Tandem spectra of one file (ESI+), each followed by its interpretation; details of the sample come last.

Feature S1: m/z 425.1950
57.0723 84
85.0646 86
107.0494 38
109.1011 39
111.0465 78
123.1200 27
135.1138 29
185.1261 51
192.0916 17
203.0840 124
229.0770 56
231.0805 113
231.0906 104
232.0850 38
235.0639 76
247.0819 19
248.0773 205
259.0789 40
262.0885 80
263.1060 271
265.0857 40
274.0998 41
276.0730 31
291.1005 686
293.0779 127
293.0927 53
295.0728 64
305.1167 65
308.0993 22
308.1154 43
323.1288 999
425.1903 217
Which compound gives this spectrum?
Ion formula C25H29O6+; adduct and structure open. A better scan would help confirm this. tR 340 s.
Peaks: 85.0646 C5H9O+; 231.0805 C17H11O+; 263.1060 C18H15O2+; 265.0857 C17H13O3+; 291.1005 C19H15O3+; 305.1167 C20H17O3+; 323.1288 C20H19O4+

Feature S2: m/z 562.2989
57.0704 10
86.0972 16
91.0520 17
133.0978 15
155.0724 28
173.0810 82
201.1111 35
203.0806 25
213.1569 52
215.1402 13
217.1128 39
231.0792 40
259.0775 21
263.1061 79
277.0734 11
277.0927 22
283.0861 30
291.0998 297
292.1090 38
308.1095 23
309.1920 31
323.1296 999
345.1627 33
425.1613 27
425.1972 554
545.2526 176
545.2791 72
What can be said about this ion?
Tentative composition C30H44NO9+. Much of the strong signal is not assigned to this ion. tR 341 s.

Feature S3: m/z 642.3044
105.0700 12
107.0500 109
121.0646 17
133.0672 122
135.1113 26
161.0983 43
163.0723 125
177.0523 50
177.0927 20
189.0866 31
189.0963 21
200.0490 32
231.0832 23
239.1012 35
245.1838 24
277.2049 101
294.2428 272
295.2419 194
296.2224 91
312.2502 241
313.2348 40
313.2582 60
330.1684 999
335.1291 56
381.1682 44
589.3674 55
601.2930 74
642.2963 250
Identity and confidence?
Tentative composition C38H44NO8+. tR 342 s.
Peaks: 107.0500 C7H7O+; 277.2049 C17H27NO2+•; 294.2428 C18H32NO2+; 295.2419 C22H31+; 296.2224 C17H30NO3+; 335.1291 C21H19O4+; 381.1682 C23H25O5+

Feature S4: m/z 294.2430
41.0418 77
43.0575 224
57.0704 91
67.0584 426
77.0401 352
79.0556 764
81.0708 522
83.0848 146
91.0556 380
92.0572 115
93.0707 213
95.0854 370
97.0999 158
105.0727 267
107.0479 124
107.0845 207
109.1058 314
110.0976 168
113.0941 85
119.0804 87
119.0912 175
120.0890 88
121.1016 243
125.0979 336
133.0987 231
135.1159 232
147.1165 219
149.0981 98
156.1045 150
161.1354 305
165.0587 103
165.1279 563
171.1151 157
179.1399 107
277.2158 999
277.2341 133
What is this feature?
Ion formula C18H32NO2+; adduct and structure open. A better scan would help confirm this. tR 343 s.

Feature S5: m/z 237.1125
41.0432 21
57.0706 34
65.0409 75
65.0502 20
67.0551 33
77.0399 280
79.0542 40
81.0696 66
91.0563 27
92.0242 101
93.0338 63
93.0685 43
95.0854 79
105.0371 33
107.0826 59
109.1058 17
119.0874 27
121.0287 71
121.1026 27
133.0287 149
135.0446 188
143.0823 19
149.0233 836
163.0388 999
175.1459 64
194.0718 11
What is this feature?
Likely Butyl methyl phthalate, CCCCOC(=O)c1ccccc1C(=O)OC or a close isomer (C13H16O4, [M+H]+). Class: Benzene and substituted derivatives. tR 344 s.
Peaks: 81.0696 C6H9+; 93.0338 C6H5O+; 95.0854 C7H11+; 121.0287 C7H5O2+; 133.0287 C8H5O2+; 135.0446 C8H7O2+; 149.0233 C8H5O3+ (C5H12O lost); 163.0388 C9H7O3+ (C4H10O lost)
Candidates for C13H16O4 [M+H]+, with the chance of each: Butyl methyl phthalate, CCCCOC(=O)c1ccccc1C(=O)OC 0.70; not listed 0.30

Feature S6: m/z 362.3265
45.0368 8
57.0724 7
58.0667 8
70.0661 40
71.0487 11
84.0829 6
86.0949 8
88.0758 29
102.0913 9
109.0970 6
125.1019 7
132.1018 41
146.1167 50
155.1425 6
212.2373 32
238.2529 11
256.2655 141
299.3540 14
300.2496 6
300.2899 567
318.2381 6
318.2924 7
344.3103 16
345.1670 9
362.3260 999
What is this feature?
[M+H]+ of C20H43NO4; a weak lead is CCCCCCCCCCCCN(CCOCCO)CCOCCO or something close to it. Class: Organonitrogen compounds. tR 344 s.
Peaks: 70.0661 C4H8N+; 88.0758 C4H10NO+; 132.1018 C6H14NO2+; 212.2373 C14H30N+; 256.2655 C16H34NO+; 300.2899 C18H38NO2+ (C2H6O2 lost); 362.3260 precursor
Candidates for C20H43NO4 [M+H]+, with the chance of each: CCCCCCCCCCCCN(CCOCCO)CCOCCO 0.54; not listed 0.46

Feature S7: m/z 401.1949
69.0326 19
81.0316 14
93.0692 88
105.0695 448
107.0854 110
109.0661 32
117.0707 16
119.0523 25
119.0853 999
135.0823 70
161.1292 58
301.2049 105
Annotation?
[M+H]+ of C23H28O6; a weak lead is CCc1ccc(C2OC3COC(c4ccc(C)cc4)OC3C(C(O)CO)O2)cc1 or something close to it. tR 344 s.
Peaks: 93.0692 C7H9+; 105.0695 C8H9+; 107.0854 C8H11+; 119.0853 C9H11+
Candidates for C23H28O6 [M+H]+, with the chance of each: CCc1ccc(C2OC3COC(c4ccc(C)cc4)OC3C(C(O)CO)O2)cc1 0.18; CCc1ccc(C2OCC3OC(c4ccc(C)cc4)OC(C(O)CO)C3O2)cc1 0.13; Cc1ccc(C2OCC3OC(c4ccc(C)c(C)c4)OC(C(O)CO)C3O2)cc1 0.10; Cc1ccc(C2OC3COC(c4ccc(C)c(C)c4)OC3C(C(O)CO)O2)cc1 0.06; not listed 0.53

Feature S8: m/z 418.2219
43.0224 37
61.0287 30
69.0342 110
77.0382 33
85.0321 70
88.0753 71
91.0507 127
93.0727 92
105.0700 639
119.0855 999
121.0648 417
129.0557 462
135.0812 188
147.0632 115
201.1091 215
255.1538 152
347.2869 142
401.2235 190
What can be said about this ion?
C23H32NO6+; most likely C23H28O6 as [M+NH4]+. No structure assigned. tR 344 s.
Peaks: 69.0342 C4H5O+; 105.0700 C8H9+; 119.0855 C9H11+; 121.0648 C8H9O+; 129.0557 C6H9O3+; 135.0812 C9H11O+
Candidates for C23H28O6 [M+NH4]+, with the chance of each: Cc1ccc(C2OCC3OC(c4ccc(C)c(C)c4)OC(C(O)CO)C3O2)cc1 0.09; CCc1ccc(C2OC3COC(c4ccc(C)cc4)OC3C(C(O)CO)O2)cc1 0.06; Cc1ccc(C2OC3COC(c4ccc(C)c(C)c4)OC3C(C(O)CO)O2)cc1 0.04; CCc1ccc(C2OCC3OC(c4ccc(C)cc4)OC(C(O)CO)C3O2)cc1 0.03; not listed 0.78

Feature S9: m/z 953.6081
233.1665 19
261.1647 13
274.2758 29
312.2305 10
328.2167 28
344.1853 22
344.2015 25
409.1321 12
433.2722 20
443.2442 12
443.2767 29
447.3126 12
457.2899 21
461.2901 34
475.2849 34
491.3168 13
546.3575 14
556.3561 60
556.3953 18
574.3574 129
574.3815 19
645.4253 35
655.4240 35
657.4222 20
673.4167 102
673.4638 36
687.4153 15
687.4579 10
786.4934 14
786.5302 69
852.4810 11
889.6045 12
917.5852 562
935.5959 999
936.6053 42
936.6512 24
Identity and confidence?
Neutral losses: H2O to 935.5959, 2 H2O to 917.5852. tR 349 s.

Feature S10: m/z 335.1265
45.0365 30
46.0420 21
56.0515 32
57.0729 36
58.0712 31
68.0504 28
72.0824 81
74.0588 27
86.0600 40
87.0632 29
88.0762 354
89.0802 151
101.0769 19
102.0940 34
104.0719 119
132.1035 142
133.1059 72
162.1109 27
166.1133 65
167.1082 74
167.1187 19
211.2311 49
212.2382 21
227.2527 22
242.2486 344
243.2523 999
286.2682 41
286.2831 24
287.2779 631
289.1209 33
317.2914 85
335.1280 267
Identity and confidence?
Tentative composition C19H20NaO4+. Another ion of the same compound would help confirm this. tR 353 s.

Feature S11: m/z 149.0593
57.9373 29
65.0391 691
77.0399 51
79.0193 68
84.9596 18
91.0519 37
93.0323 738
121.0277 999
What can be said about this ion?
Ion formula C9H9O2+; adduct and structure open. A better scan would help confirm this. tR 354 s.
Peaks: 65.0391 C5H5+ (C4H4O2 lost); 121.0277 C7H5O2+ (C2H4 lost)
Candidates for C9H10O3 [M+H-H2O]+, with the chance of each: 4-ethoxybenzoic acid, CCOc1ccc(C(=O)O)cc1 0.14; not listed 0.86

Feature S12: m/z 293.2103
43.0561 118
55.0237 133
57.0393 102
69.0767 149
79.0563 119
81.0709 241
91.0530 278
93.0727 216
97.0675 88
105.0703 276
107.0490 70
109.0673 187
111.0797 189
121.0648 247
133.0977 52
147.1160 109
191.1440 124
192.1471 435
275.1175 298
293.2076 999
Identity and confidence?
Fragments with one fitting formula: 105.0703 C8H9+, 81.0709 C6H9+. tR 354 s.

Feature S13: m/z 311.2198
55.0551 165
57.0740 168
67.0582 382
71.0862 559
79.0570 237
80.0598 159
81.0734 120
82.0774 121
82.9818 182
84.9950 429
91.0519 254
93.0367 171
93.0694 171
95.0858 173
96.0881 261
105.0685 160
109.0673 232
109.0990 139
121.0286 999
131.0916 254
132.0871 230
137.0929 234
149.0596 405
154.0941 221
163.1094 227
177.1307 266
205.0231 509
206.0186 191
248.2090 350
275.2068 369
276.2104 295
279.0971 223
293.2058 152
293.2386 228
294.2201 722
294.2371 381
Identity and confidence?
Tentative composition C18H31O4+. A better scan would help confirm this. Much of the strong signal is not assigned to this ion. tR 354 s.

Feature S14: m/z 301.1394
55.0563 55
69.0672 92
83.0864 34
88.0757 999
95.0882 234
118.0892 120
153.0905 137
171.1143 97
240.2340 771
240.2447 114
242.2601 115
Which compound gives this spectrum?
Tentative composition C16H22NaO4+. A better scan would help confirm this. tR 355 s.

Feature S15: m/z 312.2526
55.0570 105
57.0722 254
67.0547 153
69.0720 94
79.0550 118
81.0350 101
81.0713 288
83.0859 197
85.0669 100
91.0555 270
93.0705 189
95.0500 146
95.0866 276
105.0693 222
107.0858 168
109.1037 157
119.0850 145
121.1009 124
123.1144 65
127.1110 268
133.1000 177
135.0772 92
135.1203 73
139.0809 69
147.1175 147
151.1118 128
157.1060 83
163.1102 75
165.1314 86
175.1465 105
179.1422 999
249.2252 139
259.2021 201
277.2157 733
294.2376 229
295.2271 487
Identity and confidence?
C18H34NO3+; most likely C18H30O3 as [M+NH4]+. No structure assigned. tR 356 s.
Peaks: 67.0547 C5H7+; 79.0550 C6H7+; 83.0859 C6H11+; 93.0705 C7H9+; 95.0500 C6H7O+; 95.0866 C7H11+; 105.0693 C8H9+; 107.0858 C8H11+; 119.0850 C9H11+; 121.1009 C9H13+; 127.1110 C8H15O+; 147.1175 C11H15+; 151.1118 C10H15O+; 179.1422 C12H19O+; 277.2157 C18H29O2+ (H2O + NH3 lost); 295.2271 C18H31O3+ (NH3 lost)
Candidates for C18H30O3 [M+NH4]+, with the chance of each: 7-(5-heptylfuran-2-yl)heptanoic acid, CCCCCCCc1ccc(CCCCCCC(=O)O)o1 0.14; not listed 0.86

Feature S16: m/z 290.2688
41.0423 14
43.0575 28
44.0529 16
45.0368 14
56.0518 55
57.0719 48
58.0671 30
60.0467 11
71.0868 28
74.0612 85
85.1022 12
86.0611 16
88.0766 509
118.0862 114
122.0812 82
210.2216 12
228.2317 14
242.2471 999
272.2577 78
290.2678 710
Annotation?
Tentative composition C16H36NO3+. tR 358 s.
Peaks: 74.0612 C3H8NO+; 88.0766 C4H10NO+; 118.0862 C5H12NO2+; 122.0812 C4H12NO3+; 242.2471 C15H32NO+ (CH4O2 lost); 272.2577 C16H34NO2+ (H2O lost); 290.2678 precursor
Candidates for C16H36NO3 [M]+, with the chance of each: dodecyl-hydroxy-bis(2-hydroxyethyl)azanium, CCCCCCCCCCCC[N+](O)(CCO)CCO 0.43; not listed 0.57

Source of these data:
Source given for the study: unidentified soil organisms
Instrument: TripleTOF 5600
Sample: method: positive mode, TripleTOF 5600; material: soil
Dataset: Nitrogen deposition soil samples
Repository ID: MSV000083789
